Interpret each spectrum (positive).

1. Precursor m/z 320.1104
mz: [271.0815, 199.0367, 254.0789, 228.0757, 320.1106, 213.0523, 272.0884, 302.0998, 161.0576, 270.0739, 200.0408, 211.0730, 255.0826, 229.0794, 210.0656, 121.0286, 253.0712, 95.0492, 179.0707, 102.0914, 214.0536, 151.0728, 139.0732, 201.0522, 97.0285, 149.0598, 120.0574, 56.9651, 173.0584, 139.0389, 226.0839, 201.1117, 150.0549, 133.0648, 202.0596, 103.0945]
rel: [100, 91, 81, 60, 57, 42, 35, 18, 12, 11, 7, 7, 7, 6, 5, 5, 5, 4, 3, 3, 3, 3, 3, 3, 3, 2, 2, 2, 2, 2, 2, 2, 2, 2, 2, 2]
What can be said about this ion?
Likely formula C14H19NO6 ([M+Na]+, ion C14H19NNaO6+). Estimated probability 0.81. RT = 128 s

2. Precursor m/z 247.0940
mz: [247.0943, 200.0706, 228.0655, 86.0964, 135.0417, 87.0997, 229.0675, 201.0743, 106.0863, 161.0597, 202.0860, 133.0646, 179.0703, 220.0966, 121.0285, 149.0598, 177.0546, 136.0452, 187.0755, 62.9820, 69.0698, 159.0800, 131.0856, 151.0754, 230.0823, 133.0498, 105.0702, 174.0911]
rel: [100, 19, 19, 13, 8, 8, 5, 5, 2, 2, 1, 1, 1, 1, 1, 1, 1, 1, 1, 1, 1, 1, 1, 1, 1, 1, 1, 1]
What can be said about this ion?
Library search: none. No confident formula. Low-mass fragments fit 106.0863 C4H12NO2+, 86.0964 C5H12N+. Often a marker: 86.0964 (leucine or isoleucine immonium); isomers are possible. RT = 129 s

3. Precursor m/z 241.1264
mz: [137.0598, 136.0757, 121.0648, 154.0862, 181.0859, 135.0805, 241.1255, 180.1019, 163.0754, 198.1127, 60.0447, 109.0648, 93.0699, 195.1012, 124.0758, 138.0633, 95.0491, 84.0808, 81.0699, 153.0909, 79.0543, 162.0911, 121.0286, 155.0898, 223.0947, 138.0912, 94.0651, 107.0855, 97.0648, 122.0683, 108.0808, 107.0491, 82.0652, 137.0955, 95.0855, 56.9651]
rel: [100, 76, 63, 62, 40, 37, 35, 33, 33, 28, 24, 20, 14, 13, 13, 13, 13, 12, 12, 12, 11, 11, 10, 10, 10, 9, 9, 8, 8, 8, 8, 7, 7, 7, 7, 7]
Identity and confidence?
Composition C12H18NO4+; not identified further. What was isolated is the M+1 isotope of that ion. Estimated probability 0.92. RT = 129 s

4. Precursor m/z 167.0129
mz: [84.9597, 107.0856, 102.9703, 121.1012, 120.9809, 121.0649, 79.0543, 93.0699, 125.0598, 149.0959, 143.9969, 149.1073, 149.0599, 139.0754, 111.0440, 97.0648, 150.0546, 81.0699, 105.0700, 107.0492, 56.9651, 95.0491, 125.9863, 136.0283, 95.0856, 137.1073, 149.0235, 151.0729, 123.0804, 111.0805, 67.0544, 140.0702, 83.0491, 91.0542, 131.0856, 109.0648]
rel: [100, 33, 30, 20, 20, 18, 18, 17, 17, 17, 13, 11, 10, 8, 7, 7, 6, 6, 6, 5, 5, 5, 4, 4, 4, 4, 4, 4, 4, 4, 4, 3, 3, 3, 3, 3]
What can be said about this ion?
Likely calcium adduct ion: CaC5H7N2O2+. A better scan would help confirm this. Estimated probability 0.87. RT = 129 s

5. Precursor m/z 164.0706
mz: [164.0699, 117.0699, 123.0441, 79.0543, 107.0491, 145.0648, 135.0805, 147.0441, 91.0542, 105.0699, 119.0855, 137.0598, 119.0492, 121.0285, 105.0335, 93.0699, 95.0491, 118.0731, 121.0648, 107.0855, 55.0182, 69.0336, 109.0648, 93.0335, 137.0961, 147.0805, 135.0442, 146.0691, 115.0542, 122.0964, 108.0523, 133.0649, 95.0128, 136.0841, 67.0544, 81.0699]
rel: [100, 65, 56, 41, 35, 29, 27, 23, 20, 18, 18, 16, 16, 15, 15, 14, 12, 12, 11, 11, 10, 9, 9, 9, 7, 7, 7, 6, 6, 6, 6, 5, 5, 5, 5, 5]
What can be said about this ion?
Composition C9H10NO2+; not identified further. Estimated probability 0.97. RT = 129 s

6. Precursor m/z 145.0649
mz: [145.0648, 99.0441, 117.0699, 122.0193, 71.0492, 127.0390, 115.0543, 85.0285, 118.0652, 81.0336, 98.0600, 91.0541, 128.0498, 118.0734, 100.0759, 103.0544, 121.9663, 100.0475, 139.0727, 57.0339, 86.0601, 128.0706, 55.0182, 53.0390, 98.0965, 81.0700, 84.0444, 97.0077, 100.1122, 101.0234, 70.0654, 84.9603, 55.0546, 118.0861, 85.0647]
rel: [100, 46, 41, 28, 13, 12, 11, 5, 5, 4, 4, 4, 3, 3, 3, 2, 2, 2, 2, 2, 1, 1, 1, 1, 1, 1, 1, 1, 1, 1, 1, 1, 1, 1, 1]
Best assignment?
Peaks explained: 117.0699 C9H9+, 115.0543 C9H7+, 103.0544 C8H7+, 91.0541 C7H7+, 81.0336 C5H5O+. Composition C10H9O+; not identified further. RT = 131 s

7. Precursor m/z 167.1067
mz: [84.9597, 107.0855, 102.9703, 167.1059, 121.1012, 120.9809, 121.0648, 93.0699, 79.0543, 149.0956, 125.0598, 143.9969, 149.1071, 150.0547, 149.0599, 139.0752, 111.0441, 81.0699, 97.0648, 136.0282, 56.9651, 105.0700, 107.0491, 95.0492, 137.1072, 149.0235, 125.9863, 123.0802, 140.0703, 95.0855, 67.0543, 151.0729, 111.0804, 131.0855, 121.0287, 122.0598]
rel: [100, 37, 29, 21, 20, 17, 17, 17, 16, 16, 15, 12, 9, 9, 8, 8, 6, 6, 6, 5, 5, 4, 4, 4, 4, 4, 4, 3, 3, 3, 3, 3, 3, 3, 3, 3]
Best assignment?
Likely formula C10H14O2 ([M+H]+, ion C10H15O2+). RT = 131 s

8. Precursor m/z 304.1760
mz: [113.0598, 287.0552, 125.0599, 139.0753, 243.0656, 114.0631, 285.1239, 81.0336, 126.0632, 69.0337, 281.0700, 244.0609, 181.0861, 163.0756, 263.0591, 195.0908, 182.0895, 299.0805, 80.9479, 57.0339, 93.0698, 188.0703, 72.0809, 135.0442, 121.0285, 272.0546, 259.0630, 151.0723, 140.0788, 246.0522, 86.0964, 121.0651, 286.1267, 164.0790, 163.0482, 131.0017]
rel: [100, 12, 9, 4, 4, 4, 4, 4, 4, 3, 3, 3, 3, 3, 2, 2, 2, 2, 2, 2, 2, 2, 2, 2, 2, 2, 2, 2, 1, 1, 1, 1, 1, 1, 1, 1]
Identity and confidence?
Tentatively C=C(C)C(=O)OCCOCCOCCOC(=O)C(=C)C (C14H22O6, [M+NH4]+). Estimated probability 0.60. RT = 133 s.
Chance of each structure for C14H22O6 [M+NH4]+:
C=C(C)C(=O)OCCOCCOCCOC(=O)C(=C)C, p=0.60
other, p=0.40

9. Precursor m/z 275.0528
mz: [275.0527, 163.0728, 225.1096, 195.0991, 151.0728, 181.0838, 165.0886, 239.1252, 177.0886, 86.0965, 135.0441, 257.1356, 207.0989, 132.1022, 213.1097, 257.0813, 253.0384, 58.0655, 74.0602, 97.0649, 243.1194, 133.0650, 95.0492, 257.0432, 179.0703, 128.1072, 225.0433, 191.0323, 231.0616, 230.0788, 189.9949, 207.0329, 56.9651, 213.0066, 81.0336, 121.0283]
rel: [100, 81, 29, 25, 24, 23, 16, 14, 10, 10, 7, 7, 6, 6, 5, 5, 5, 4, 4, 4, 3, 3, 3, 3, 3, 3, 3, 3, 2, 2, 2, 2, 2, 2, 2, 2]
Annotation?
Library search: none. No confident formula. RT = 135 s

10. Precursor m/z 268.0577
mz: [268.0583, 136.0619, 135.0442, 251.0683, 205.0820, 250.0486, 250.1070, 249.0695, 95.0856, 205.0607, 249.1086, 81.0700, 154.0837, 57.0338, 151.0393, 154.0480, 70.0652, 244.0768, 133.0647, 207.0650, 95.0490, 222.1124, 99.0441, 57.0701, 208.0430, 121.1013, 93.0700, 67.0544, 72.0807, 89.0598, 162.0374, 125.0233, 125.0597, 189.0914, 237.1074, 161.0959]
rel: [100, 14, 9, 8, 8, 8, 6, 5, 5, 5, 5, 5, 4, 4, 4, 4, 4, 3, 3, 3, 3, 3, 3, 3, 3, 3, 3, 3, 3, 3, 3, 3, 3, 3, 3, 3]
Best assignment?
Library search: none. No confident formula. Low-mass fragments fit 136.0619 C5H6N5+, 95.0490 C6H7O+, 81.0700 C6H9+, 70.0652 C4H8N+, 57.0338 C3H5O+. Often a marker: 136.0619 (protonated adenine), 70.0652 (proline immonium); isomers are possible. RT = 136 s

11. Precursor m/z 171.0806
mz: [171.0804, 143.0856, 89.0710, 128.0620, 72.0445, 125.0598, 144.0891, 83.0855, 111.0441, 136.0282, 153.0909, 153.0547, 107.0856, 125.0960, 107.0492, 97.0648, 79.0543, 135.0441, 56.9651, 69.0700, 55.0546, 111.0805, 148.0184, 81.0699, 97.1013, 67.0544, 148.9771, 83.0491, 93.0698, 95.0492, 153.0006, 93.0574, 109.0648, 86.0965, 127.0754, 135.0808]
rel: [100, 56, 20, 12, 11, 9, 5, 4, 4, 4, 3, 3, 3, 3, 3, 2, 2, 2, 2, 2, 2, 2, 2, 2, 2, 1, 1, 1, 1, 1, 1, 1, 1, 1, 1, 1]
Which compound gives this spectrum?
Likely formula C12H10O ([M+H]+, ion C12H11O+). Estimated probability 0.85. RT = 137 s

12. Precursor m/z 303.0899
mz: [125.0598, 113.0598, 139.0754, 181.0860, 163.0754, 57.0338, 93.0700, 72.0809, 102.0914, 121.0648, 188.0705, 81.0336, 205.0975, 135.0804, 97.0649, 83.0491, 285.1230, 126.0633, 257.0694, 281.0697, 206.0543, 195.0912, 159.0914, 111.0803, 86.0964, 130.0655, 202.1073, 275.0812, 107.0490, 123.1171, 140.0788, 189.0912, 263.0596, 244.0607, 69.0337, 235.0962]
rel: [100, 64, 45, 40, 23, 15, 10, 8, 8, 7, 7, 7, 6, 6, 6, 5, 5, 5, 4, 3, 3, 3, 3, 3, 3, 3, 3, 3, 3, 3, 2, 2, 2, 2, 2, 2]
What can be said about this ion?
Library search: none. Tentative formulas, best first: C13H19O6S+ (74% of fragment height); C16H16ClN2O2+ (80% of fragment height). Low-mass fragments fit 125.0598 C7H9O2+, 113.0598 C6H9O2+, 93.0700 C7H9+, 72.0809 C4H10N+, 57.0338 C3H5O+. RT = 137 s

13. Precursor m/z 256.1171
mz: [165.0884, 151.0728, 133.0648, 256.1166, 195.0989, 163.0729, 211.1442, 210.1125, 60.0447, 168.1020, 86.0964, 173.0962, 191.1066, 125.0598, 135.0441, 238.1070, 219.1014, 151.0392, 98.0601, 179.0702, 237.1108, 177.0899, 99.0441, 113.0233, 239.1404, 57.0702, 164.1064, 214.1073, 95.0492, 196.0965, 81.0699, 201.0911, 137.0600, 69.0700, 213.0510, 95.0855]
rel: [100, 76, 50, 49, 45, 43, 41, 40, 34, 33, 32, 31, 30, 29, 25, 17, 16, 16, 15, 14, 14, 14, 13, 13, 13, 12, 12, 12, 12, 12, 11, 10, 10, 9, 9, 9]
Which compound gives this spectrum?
Ion formula probably C12H18NO5+. A better scan would help confirm this. RT = 139 s

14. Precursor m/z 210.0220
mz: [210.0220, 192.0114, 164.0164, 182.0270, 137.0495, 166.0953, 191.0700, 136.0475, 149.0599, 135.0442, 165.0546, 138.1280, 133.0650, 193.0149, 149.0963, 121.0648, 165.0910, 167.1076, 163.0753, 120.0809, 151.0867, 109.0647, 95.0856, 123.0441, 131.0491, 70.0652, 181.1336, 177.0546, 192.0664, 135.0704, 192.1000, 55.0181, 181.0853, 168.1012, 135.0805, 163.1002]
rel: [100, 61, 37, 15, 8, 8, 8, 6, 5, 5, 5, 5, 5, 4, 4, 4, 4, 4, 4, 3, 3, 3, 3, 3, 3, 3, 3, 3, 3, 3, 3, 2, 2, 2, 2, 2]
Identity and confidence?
Ion formula probably C9H8NO3S+. Estimated probability 0.56. RT = 140 s

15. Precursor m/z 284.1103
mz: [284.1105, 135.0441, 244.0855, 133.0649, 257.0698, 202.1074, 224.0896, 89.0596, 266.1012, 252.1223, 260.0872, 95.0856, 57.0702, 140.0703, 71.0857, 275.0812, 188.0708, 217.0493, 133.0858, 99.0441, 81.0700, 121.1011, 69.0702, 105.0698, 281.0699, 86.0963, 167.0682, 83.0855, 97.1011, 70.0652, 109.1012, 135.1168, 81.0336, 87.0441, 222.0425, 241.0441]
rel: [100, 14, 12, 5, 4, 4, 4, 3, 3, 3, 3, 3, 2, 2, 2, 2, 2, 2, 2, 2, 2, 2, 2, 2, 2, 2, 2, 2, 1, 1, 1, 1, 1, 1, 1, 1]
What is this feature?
Likely formula C11H19NO6 ([M+Na]+, ion C11H19NNaO6+). Another ion of the same compound would help confirm this. Estimated probability 0.79. RT = 140 s

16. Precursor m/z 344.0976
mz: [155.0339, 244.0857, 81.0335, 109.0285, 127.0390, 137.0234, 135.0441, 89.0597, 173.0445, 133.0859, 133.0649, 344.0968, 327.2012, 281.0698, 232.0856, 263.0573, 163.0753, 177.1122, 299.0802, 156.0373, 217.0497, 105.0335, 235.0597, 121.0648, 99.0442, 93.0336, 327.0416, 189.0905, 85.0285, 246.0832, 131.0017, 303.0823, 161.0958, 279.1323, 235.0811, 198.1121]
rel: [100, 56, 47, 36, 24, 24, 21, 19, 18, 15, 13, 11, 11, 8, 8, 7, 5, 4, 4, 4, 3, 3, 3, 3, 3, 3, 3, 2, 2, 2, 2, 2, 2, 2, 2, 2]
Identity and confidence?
Likely formula C14H14O9 ([M+NH4]+, ion C14H18NO9+). Estimated probability 0.78. RT = 141 s

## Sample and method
Instrument: Q Exactive
Preparation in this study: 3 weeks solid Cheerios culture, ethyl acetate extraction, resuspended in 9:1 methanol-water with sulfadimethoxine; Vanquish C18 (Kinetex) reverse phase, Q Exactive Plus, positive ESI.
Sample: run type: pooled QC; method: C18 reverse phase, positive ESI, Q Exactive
Study: Chemical and Genetic Fungal Diversity
